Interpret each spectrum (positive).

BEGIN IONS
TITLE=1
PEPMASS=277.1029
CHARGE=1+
56.0497 10 C3H6N+
57.0701 7 C4H9+
62.9292 20
64.9273 11
84.0445 100 C4H6NO+
84.0809 11 C5H10N+
85.0285 8 C4H5O2+
98.9843 43
102.0552 26 C4H8NO2+
109.0285 10 C6H5O2+
127.0390 34 C6H7O3+
130.0500 42 C5H8NO3+
148.0605 74 C5H10NO4+
161.0965 9
187.8827 6
189.8810 7
210.8989 6
212.8969 7
214.0708 8 C9H12NO5+ (CH5NO2 lost)
216.9284 7
225.0160 13
234.1851 29
239.9444 14
243.0264 9
244.8780 7
260.0768 7 C10H14NO7+ (NH3 lost)
261.0363 10
277.1028 25 C10H17N2O7+ precursor
END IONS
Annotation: [M+H]+ of C10H16N2O7; best candidate, uncertain: .gamma.-Glutamyl-L-glutamic Acid, NC(CCC(=O)NC(CCC(=O)O)C(=O)O)C(=O)O. Class: Carboxylic acids and derivatives. Elutes at 1015 s. Collision energy 53.
Candidates for C10H16N2O7 [M+H]+, with the chance of each: .gamma.-Glutamyl-L-glutamic Acid, NC(CCC(=O)NC(CCC(=O)O)C(=O)O)C(=O)O 52%; Glu-glu, NC(CCC(=O)O)C(=O)NC(CCC(=O)O)C(=O)O 6%; not listed 42%

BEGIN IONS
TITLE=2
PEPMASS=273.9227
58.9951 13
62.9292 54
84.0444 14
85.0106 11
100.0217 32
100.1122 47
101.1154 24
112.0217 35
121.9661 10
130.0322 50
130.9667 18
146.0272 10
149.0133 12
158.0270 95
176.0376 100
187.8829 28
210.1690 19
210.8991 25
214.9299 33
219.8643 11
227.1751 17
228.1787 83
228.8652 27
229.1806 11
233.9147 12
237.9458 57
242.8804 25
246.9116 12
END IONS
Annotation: Likely inorganic or metal-containing ion. Elutes at 1011 s. Collision energy 53.

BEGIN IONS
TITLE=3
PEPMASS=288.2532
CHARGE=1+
56.0496 6 C3H6N+
57.0700 5 C4H9+
61.0108 4
64.9273 8
70.0652 18 C4H8N+
74.0059 5
85.0397 5
88.0217 39
88.0758 54 C4H10NO+
92.0563 4
106.0864 100 C4H12NO2+
127.9691 5
153.9482 5
171.9577 8
173.9563 7
185.0386 5
194.9742 11
196.9738 10
201.9520 4
217.9640 12
219.9618 17
227.2001 16 C14H27O2+ (C2H7NO lost)
240.9794 24
241.9790 8
242.9779 25
260.9895 4
270.9733 4
288.2525 26 C16H34NO3+ precursor
END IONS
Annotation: [M+H]+ of C16H33NO3; a weak lead is Lauryl diethanolamide, CCCCCCCCCCCC(=O)N(CCO)CCO or something close to it. Elutes at 1015 s. Collision energy 53.
Candidates for C16H33NO3 [M+H]+, with the chance of each: Lauryl diethanolamide, CCCCCCCCCCCC(=O)N(CCO)CCO 58%; not listed 42%

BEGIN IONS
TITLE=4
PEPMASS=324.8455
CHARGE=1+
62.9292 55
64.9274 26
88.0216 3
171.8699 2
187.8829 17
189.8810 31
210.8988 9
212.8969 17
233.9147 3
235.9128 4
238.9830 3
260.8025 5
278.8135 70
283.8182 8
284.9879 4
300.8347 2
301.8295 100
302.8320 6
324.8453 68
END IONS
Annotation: Likely inorganic or metal-containing ion. Elutes at 1024 s. Collision energy 53.

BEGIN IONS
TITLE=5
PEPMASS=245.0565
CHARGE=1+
55.0544 5 C4H7+
62.9291 16
64.9275 11
70.0652 14 C4H8N+
82.0650 7 C5H8N+
85.0285 4 C4H5O2+
91.0546 9 C7H7+
98.9839 4
100.0757 6 C5H10NO+
100.1123 11 C6H14N+
121.9661 8
123.9643 6
126.1026 10
127.0866 8 C6H11N2O+
142.0327 5 C6H8NOS+
144.9822 20 C4H3NO3S+•
146.9811 10
156.0089 42 C4H7NNaO2S+ (C3H7NO2 lost)
182.0243 4 C6H9NNaO2S+ (CH5NO2 lost)
198.9150 3
200.0352 6 C6H11NNaO3S+ (CH3NO lost)
203.9221 3
221.0710 6
221.8625 8
221.9319 7
226.1799 4
229.1078 3
245.0564 100 C7H14N2NaO4S+ precursor
END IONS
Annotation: Likely Cystathionine, NC(CCSCC(N)C(=O)O)C(=O)O (C7H14N2O4S, [M+Na]+). This ion alone may not settle the call. Elutes at 1011 s. Collision energy 53.

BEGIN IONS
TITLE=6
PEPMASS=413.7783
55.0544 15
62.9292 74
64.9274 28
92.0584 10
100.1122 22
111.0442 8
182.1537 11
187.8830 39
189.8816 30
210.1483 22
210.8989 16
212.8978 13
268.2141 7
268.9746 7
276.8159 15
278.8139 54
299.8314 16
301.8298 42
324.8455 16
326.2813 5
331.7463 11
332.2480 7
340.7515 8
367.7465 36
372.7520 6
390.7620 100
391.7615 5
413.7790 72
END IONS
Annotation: Likely inorganic or metal-containing ion. Elutes at 1020 s. Collision energy 53.

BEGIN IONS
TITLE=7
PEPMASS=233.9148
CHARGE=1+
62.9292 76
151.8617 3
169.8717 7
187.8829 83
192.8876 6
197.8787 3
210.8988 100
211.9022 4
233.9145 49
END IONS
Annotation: Likely inorganic or metal-containing ion. Elutes at 1019 s. Collision energy 53.

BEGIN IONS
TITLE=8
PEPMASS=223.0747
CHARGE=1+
56.0497 5 C3H6N+
61.0108 3
88.0216 87 C3H6NS+
89.0250 3
93.0700 2
134.0270 100 C4H8NO2S+ (C3H7NO2 lost)
135.0308 4
165.0544 2
223.0746 21 C7H15N2O4S+ precursor
END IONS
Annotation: Likely Cystathionine, NC(CCSCC(N)C(=O)O)C(=O)O (C7H14N2O4S, [M+H]+). Class: Carboxylic acids and derivatives. Elutes at 1019 s. Collision energy 53.
Candidates for C7H14N2O4S [M+H]+, with the chance of each: Cystathionine, NC(CCSCC(N)C(=O)O)C(=O)O 89%; not listed 11%

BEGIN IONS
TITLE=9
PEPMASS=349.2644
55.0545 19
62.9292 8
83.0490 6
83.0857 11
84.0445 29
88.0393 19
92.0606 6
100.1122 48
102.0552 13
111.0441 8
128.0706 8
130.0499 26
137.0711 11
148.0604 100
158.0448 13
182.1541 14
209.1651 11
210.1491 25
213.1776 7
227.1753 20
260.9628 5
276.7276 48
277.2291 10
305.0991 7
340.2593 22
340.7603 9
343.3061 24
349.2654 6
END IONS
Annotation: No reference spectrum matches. No confident formula. Low-mass fragments fit 148.0604 C5H10NO4+, 137.0711 C7H9N2O+, 130.0499 C5H8NO3+, 128.0706 C6H10NO2+, 111.0441 C6H7O2+, 102.0552 C4H8NO2+, 100.1122 C6H14N+, 88.0393 C3H6NO2+, 84.0445 C4H6NO+, 83.0857 C6H11+, 83.0490 C5H7O+, 55.0545 C4H7+. Commonly read as 84.0445 (glutamate or glutamine fragment), though other structures fit. Elutes at 1016 s. Collision energy 53.

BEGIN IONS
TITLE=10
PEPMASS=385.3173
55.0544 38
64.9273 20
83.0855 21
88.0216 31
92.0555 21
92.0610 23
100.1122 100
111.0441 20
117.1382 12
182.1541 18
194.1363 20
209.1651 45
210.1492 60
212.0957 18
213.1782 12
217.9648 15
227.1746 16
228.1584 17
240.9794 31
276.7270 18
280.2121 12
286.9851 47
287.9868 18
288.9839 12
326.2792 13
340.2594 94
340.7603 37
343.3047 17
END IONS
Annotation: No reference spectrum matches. Formula candidates: C20H41N4O3+ (51% of fragment height). Losses from the precursor: C2H7N to 340.2594. Low-mass fragments fit 117.1382 C6H17N2+, 111.0441 C6H7O2+, 100.1122 C6H14N+, 83.0855 C6H11+, 55.0544 C4H7+. Elutes at 1012 s. Collision energy 53.

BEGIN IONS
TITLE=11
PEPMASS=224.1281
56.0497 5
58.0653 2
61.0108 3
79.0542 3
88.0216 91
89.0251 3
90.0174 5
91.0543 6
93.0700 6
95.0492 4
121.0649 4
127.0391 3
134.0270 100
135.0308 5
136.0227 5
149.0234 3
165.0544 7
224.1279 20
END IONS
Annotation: Ion formula probably C12H18NO3+. Much of the strong signal is not assigned to this ion. Elutes at 1023 s. Collision energy 53.

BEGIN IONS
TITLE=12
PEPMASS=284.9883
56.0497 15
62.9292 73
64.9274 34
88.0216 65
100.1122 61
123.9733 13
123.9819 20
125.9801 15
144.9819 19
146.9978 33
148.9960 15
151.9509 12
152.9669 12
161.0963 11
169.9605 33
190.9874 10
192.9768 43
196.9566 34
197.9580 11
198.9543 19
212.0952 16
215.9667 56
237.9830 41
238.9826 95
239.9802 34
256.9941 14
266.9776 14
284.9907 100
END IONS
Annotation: Likely inorganic or metal-containing ion. The spectrum may be mixed. Elutes at 1015 s. Collision energy 53.

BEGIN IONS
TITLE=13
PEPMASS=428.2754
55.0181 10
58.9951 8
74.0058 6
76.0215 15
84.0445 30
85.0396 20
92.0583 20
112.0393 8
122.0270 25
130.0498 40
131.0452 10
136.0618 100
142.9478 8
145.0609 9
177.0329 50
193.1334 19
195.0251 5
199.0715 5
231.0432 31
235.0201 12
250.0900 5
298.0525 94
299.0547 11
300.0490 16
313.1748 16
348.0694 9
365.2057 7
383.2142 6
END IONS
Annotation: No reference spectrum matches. No confident formula. Low-mass fragments fit 145.0609 C5H9N2O3+, 136.0618 C5H6N5+, 130.0498 C5H8NO3+, 112.0393 C5H6NO2+, 85.0396 C3H5N2O+, 84.0445 C4H6NO+, 55.0181 C3H3O+. Commonly read as 136.0618 (protonated adenine), 84.0445 (glutamate or glutamine fragment), though other structures fit. Elutes at 1020 s. Collision energy 53.

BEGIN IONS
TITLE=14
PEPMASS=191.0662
58.0652 2
58.9952 15
64.9274 9
74.0237 23 C2H4NO2+
86.9899 5
88.0394 44 C3H6NO2+
100.0217 12
105.0004 4
105.0702 6
116.0343 13 C4H6NO3+ (C2H5NO2 lost)
116.0707 3
127.0503 7 C5H7N2O2+ (CH2O2 + H2O lost)
133.0649 8
134.0448 100 C4H8NO4+ (C2H3NO lost)
135.0484 6
146.0270 42
148.9962 3
167.0068 4
173.0558 5 C6H9N2O4+ (H2O lost)
191.0663 6 C6H11N2O5+ precursor
END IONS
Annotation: Ion formula probably C6H11N2O5+. This spectrum alone may not be enough to confirm it. Elutes at 1022 s. Collision energy 53.
Candidates for C6H10N2O5 [M+H]+, with the chance of each: Glycyl-dl-aspartic acid, NCC(=O)NC(CC(=O)O)C(=O)O 51%; not listed 49%

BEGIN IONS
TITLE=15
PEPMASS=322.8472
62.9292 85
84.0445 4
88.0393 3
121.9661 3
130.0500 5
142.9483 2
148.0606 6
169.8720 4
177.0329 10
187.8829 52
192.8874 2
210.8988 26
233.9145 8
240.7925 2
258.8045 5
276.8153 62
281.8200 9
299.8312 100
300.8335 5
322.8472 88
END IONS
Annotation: Likely inorganic or metal-containing ion. Elutes at 1024 s. Collision energy 53.

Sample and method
Mass spectrometer: Thermo Q Exactive Orbitrap
Sample: method: MS/MS positive mode; run type: pooled QC; chromatography: HILIC; SeQuant ZIC-pHILIC (150 x 4.2 mm, 5 um); material: Cultured cells
Study: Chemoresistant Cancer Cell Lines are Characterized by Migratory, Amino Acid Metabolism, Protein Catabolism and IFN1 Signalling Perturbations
